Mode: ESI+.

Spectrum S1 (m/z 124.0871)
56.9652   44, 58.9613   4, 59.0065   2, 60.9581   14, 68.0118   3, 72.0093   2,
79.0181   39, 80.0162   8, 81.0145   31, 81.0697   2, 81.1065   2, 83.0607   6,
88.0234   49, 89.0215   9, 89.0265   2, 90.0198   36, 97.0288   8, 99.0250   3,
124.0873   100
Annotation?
Ion formula probably C6H10N3+. This ion alone may not settle the call. Some main peaks are unassigned, so the spectrum may be mixed. Eluted at 534 s.

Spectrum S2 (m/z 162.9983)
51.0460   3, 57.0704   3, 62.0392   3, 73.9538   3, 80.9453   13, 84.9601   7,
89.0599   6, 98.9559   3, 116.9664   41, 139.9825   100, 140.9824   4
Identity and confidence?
Likely inorganic or metal-containing ion. Estimated probability 0.80. Eluted at 536 s.

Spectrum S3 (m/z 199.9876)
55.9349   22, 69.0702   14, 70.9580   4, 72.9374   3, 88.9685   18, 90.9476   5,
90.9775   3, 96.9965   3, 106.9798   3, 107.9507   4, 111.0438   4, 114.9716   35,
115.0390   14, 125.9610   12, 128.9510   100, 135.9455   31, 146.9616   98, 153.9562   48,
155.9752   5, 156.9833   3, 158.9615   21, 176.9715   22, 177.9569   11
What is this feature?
Likely inorganic or metal-containing ion. Estimated probability 0.80. Eluted at 537 s.

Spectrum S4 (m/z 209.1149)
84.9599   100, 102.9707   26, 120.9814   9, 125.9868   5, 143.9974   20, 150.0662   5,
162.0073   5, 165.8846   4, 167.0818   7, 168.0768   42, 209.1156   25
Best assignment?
Formula: undetermined. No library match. Eluted at 537 s.

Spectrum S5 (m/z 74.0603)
56.0500   44 (C3H6N+ (H2O lost)), 58.5881   3, 58.9333   2, 74.0602   100 (C3H8NO+ precursor)
Identity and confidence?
C3H8NO+; most likely C3H7NO as [M+H]+. No structure assigned. This scan alone may not settle the call. Estimated probability 0.89. Eluted at 538 s.
Ranked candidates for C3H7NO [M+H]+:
- Aminoacetone, CC(=O)CN 0.37
- Acetone oxime, CC(C)=NO 0.06
- N-Methylacetamide, CNC(C)=O 0.03
- 3-Aminopropanal, NCCC=O 0.03
- something else 0.51

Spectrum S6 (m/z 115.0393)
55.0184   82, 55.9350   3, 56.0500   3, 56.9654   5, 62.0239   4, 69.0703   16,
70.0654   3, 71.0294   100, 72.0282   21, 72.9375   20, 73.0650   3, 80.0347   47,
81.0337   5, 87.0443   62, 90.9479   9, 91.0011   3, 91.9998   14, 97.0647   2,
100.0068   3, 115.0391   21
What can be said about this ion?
Ion formula C5H7O3+; adduct and structure open. Some main peaks are unassigned, so the spectrum may be mixed. Eluted at 539 s.

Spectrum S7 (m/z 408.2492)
86.0965   53 (C5H12N+), 120.0803   5 (C8H10N+), 136.0758   100 (C8H10NO+), 137.0798   5, 137.9289   3, 245.1852   7,
249.1602   43 (C14H21N2O2+), 250.1646   4, 303.8239   4
What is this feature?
Tentatively Tyr-Leu-Ile, CCC(C)C(NC(=O)C(CC(C)C)NC(=O)C(N)Cc1ccc(O)cc1)C(=O)O or a related isomer (C21H33N3O5, [M+H]+). Estimated probability 0.52. Eluted at 540 s.
Ranked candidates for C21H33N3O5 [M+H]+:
- Tyr-Leu-Leu, CC(C)CC(NC(=O)C(CC(C)C)NC(=O)C(N)Cc1ccc(O)cc1)C(=O)O 0.04
- Tyr-Leu-Ile, CCC(C)C(NC(=O)C(CC(C)C)NC(=O)C(N)Cc1ccc(O)cc1)C(=O)O 0.04
- Neurotensin 11-13, CCC(C)C(NC(=O)C(N)Cc1ccc(O)cc1)C(=O)NC(CC(C)C)C(=O)O 0.03
- Leu-Tyr-Ile, CCC(C)C(NC(=O)C(Cc1ccc(O)cc1)NC(=O)C(N)CC(C)C)C(=O)O 0.03
- something else 0.86

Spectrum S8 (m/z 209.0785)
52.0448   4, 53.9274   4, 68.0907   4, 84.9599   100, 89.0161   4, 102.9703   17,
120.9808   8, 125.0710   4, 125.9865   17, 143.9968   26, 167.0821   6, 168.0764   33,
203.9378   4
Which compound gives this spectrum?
Formula: undetermined. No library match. Eluted at 543 s.

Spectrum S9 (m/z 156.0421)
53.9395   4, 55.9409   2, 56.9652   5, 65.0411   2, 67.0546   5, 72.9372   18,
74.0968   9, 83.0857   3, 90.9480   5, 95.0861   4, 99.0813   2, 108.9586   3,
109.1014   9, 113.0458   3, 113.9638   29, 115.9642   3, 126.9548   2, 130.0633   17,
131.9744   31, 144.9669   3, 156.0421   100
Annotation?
Formula: undetermined. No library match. Eluted at 545 s.

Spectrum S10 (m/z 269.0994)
155.0316   100 (C5H8NaO4+), 156.0354   7, 195.0993   12 (C9H16NaO3+ (C2H2O3 lost)), 269.1000   63 (C11H18NaO6+ precursor)
What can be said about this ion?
Ion formula probably C11H18NaO6+. Estimated probability 0.84. Eluted at 546 s.

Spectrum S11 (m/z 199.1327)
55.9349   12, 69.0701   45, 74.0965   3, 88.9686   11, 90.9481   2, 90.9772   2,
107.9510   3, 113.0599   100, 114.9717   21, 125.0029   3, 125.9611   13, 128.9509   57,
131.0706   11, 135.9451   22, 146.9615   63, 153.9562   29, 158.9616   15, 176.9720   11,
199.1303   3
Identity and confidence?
Ion formula probably C11H19O3+. Some main peaks are unassigned, so the spectrum may be mixed. Eluted at 546 s.

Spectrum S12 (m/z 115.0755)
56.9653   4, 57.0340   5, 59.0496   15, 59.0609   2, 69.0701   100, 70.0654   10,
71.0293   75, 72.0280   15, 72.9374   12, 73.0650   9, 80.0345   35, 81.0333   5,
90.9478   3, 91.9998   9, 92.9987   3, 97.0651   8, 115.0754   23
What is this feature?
Mass differences fit CH2O2 to 69.0701. Formula: undetermined. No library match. Eluted at 548 s.

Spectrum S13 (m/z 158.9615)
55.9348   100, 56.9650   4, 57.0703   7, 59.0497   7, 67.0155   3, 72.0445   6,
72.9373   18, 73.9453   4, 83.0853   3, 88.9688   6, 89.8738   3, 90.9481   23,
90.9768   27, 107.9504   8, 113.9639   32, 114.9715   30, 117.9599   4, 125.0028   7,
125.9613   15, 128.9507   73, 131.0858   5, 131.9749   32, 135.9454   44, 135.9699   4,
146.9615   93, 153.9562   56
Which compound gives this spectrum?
Likely inorganic or metal-containing ion. Estimated probability 0.80. Eluted at 552 s.

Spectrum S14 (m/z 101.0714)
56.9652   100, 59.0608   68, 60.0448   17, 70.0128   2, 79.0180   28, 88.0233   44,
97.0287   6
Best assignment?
Ion formula probably C4H9N2O+. This spectrum alone may not be enough to confirm it. Some main peaks are unassigned, so the spectrum may be mixed. Eluted at 552 s.

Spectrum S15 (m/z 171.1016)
55.0183   7 (C3H3O+), 55.0547   67 (C4H7+), 67.0545   10 (C5H7+), 69.0338   6 (C4H5O+), 69.0701   10 (C5H9+), 72.0446   17,
79.0544   17 (C6H7+ (C3H8O3 lost)), 81.0701   14 (C6H9+ (C3H6O3 lost)), 83.0494   6 (C5H7O+ (C4H8O2 lost)), 83.0857   55 (C6H11+ (C3H4O3 lost)), 88.9529   6, 89.0712   21,
89.9401   10, 93.0702   7 (C7H9+ (C2H6O3 lost)), 97.1014   82 (C7H13+ (C2H2O3 lost)), 98.1047   6, 101.0957   2, 107.0857   18 (C8H11+ (CH2O2 + H2O lost)),
107.9504   10, 111.0806   6 (C7H11O+ (C2H4O2 lost)), 124.0759   2, 125.0962   24 (C8H13O+ (CH2O2 lost)), 125.9615   18, 130.9667   24,
135.0803   2, 148.9772   100, 171.1006   2 (C9H15O3+ precursor)
What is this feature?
Ion formula C9H15O3+; adduct and structure open. Class: Lactones. Estimated probability 1.00. Eluted at 553 s.

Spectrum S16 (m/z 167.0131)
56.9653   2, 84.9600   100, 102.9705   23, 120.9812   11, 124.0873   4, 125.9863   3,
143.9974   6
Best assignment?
Likely inorganic or metal-containing ion. Estimated probability 0.80. Eluted at 555 s.

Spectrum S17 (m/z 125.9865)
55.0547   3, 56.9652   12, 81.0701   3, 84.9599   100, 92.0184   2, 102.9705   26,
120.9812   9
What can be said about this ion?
Probably not a sample metabolite as such: calcium adduct ion, CaC3H4NO2+. Estimated probability 0.65. Eluted at 555 s.

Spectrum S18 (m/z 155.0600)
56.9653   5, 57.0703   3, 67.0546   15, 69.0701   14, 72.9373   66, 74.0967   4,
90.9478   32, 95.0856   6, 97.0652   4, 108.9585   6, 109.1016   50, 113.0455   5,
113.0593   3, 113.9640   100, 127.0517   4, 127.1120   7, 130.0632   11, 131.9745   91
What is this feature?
Formula: undetermined. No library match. Eluted at 556 s.

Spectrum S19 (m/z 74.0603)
56.0499   40 (C3H6N+ (H2O lost)), 57.0450   3, 59.5215   4, 66.4643   2, 67.1712   2, 67.6897   2,
72.0279   3, 74.0602   100 (C3H8NO+ precursor)
Which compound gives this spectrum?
C3H8NO+; most likely C3H7NO as [M+H]+. No structure assigned. Estimated probability 0.77. Eluted at 556 s.
Ranked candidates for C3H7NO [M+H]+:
- Acetone oxime, CC(C)=NO 0.26
- 2-aminoprop-2-en-1-ol, C=C(N)CO 0.04
- 1-methylaziridin-2-ol, CN1CC1O 0.04
- something else 0.66

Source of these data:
Method: positive mode, data-dependent MS2, Q Exactive
Run type: pooled QC
Study: Metabolomics Workbench ST000288 - GNPS - Metabolomic profiling of AML Cell Lines
